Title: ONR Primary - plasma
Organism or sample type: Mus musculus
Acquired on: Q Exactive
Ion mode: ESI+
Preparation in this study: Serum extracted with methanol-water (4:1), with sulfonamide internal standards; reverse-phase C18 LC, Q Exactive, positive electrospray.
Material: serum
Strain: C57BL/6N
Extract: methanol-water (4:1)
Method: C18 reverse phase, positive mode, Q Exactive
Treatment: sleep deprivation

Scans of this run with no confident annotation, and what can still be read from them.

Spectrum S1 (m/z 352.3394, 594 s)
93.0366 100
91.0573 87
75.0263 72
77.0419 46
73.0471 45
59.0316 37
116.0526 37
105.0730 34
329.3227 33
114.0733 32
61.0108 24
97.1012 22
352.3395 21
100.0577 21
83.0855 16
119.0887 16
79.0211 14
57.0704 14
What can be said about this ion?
Fragments with one fitting formula: 97.1012 C7H13+, 83.0855 C6H11+, 57.0704 C4H9+.

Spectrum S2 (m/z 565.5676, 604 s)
282.2785 100 C18H36NO+
310.3094 99 C20H40NO+
281.2944 36 C18H37N2+
309.3246 34
327.3366 24 C20H43N2O+
299.3036 7
283.2821 7
311.3116 6
565.5619 5 C36H73N2O2+ precursor
537.9840 4
497.9061 4
458.3383 4
Identity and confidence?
Likely N-[2-(hexadecanoylamino)ethyl]octadecanamide, CCCCCCCCCCCCCCCCCC(=O)NCCNC(=O)CCCCCCCCCCCCCCC or a close isomer (C36H72N2O2, [M+H]+). Likely class: Fatty Acyls. Confidence 0.73.
Structure candidates for C36H72N2O2 [M+H]+, most likely first: N-[2-(hexadecanoylamino)ethyl]octadecanamide, CCCCCCCCCCCCCCCCCC(=O)NCCNC(=O)CCCCCCCCCCCCCCC: 73% | other: 27%

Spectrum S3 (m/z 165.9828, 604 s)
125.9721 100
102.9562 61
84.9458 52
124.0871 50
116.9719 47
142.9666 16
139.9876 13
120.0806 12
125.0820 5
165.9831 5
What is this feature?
Likely inorganic or metal-containing ion. Confidence 0.80.

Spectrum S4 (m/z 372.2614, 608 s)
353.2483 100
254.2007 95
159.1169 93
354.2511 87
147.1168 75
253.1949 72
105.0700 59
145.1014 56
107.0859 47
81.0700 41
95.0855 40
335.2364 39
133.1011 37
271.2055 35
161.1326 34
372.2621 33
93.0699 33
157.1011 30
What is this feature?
Composition C24H35O3+; not identified further. Likely class: Steroids and steroid derivatives. The selected precursor is its M+1 isotope peak. Confidence 0.93.

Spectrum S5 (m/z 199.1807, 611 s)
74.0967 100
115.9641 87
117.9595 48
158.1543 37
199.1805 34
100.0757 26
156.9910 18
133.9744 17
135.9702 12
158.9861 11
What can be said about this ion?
Best ion formula, uncertain: C11H23N2O+.

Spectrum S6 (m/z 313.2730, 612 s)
313.2733 100 C19H37O3+ precursor
57.0704 66 C4H9+
71.0858 60 C5H11+
95.0857 32 C7H11+
57.0340 22 C3H5O+
85.1014 22 C6H13+
81.0700 20 C6H9+
83.0857 12 C6H11+
109.1013 8 C8H13+
73.0287 7 C3H5O2+
69.0702 7 C5H9+
125.0140 7
135.1367 7
97.1015 6 C7H13+
273.9368 6
115.9630 6
55.0548 6 C4H7+
129.1440 6
What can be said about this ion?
Likely the lipid MG 16:0 (C19H38O4, [M+H-H2O]+). Confidence 0.90.

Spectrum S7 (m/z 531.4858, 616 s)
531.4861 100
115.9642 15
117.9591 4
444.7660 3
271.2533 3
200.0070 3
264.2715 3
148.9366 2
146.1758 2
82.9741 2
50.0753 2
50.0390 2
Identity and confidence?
Composition C32H64N2NaO2+; not identified further. This ion alone may not settle the call.

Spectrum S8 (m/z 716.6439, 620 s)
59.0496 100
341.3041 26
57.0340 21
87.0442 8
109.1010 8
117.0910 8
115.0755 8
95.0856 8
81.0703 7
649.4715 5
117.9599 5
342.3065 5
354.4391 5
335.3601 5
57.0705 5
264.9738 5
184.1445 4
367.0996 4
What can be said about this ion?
Fragments with one fitting formula: 117.0910 C6H13O2+, 115.0755 C6H11O2+, 109.1010 C8H13+, 95.0856 C7H11+, 87.0442 C4H7O2+, 81.0703 C6H9+, 59.0496 C3H7O+, 57.0340 C3H5O+.

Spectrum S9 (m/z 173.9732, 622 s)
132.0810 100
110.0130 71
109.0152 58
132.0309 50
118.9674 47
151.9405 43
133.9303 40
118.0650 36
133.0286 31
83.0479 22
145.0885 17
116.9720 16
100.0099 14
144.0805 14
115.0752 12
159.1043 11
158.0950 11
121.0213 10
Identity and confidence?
Unknown.

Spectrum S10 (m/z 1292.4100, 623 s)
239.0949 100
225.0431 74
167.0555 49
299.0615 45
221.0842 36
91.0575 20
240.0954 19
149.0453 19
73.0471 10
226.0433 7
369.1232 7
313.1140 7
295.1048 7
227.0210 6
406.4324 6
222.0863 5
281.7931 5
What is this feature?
Likely siloxane background ion. Confidence 0.95.

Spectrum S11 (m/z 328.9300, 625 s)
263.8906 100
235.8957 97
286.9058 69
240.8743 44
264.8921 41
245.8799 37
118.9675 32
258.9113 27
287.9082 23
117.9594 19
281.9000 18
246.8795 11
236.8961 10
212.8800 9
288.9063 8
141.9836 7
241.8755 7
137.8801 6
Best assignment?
Likely inorganic or metal-containing ion. Confidence 0.80.

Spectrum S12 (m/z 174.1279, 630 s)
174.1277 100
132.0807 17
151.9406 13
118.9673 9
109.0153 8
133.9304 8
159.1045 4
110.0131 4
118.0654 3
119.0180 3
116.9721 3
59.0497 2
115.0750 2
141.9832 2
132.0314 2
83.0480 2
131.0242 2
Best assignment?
[M+H]+ of C12H15N; best candidate, uncertain: 2,2,4-Trimethyl-1,2-dihydroquinoline, CC1=CC(C)(C)Nc2ccccc21.

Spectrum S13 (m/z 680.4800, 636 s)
495.2653 100 C30H40O4P+
439.2063 53
551.3315 49
57.0703 39 C4H9+ from *C(C)(C)C
607.3916 35 C38H56O4P+ loss of C4H11N
59.0495 32 C3H7O+
383.1385 30
663.4568 16
341.7067 9
327.0779 8 C18H16O4P+
95.0854 7 C7H11+
100.9139 7
67.0546 6 C5H7+
52.9112 6
What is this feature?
[M+NH4]+ of C42H63O4P, probably Tris(2,4-di-tert-butylphenyl)phosphate, CC(C)(C)c1ccc(OP(=O)(Oc2ccc(C(C)(C)C)cc2C(C)(C)C)Oc2ccc(C(C)(C)C)cc2C(C)(C)C)c(C(C)(C)C)c1. Likely class: Organic phosphoric acids and derivatives. Confidence 0.82.
Structure candidates for C42H63O4P [M+NH4]+, most likely first: Tris(2,4-di-tert-butylphenyl)phosphate, CC(C)(C)c1ccc(OP(=O)(Oc2ccc(C(C)(C)C)cc2C(C)(C)C)Oc2ccc(C(C)(C)C)cc2C(C)(C)C)c(C(C)(C)C)c1: 82% | other: 18%

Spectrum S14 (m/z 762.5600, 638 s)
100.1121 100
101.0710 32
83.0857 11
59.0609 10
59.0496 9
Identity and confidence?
Fragments with one fitting formula: 101.0710 C4H9N2O+, 100.1121 C6H14N+, 83.0857 C6H11+, 59.0609 C2H7N2+, 59.0496 C3H7O+.

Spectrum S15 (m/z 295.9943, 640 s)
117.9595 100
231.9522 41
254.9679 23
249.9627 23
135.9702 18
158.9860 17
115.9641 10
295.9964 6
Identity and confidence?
Likely inorganic or metal-containing ion. Confidence 0.80.

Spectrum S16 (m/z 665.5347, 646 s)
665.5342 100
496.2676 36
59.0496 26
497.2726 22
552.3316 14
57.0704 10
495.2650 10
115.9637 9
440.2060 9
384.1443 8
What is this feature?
Fragments with one fitting formula: 59.0496 C3H7O+, 57.0704 C4H9+.

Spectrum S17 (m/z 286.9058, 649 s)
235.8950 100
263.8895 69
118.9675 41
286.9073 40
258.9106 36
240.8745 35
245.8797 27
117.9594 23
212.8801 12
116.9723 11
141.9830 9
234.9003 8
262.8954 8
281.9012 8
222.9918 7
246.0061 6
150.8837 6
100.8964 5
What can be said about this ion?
Likely inorganic or metal-containing ion. Confidence 0.80.

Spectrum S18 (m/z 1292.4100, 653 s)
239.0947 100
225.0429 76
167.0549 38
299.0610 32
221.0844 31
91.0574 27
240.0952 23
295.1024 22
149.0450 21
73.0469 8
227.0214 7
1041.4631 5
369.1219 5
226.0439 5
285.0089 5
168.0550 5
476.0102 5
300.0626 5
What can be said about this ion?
Likely siloxane background ion. Confidence 0.95.

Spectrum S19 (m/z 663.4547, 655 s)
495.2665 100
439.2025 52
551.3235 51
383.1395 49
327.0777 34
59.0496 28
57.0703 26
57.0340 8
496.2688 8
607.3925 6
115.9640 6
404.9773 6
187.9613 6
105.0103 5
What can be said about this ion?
Fragments with one fitting formula: 59.0496 C3H7O+, 57.0703 C4H9+, 57.0340 C3H5O+.

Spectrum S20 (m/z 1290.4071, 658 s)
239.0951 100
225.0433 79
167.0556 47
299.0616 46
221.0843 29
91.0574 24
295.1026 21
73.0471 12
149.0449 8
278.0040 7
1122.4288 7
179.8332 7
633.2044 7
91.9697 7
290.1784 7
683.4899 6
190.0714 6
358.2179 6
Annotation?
Likely siloxane background ion. Confidence 0.95.

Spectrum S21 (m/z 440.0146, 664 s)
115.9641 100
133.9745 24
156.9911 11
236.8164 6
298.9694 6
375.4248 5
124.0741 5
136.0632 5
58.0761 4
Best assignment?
Likely inorganic or metal-containing ion. Confidence 0.80.

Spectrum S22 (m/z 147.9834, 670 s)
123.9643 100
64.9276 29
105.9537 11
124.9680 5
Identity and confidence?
Likely inorganic or metal-containing ion. Confidence 0.80.

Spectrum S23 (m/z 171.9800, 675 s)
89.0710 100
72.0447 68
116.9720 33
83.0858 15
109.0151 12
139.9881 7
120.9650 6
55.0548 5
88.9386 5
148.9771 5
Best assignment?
No confident match or formula.

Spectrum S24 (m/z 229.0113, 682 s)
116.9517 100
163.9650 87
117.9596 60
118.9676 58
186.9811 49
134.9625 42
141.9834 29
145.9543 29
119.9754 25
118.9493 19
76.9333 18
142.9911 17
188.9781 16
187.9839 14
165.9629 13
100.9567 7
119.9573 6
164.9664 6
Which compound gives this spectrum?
Likely inorganic or metal-containing ion. Confidence 0.80.

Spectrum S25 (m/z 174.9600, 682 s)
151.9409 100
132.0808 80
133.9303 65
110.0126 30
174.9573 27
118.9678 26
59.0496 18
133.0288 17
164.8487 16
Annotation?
Likely inorganic or metal-containing ion. Confidence 0.80.
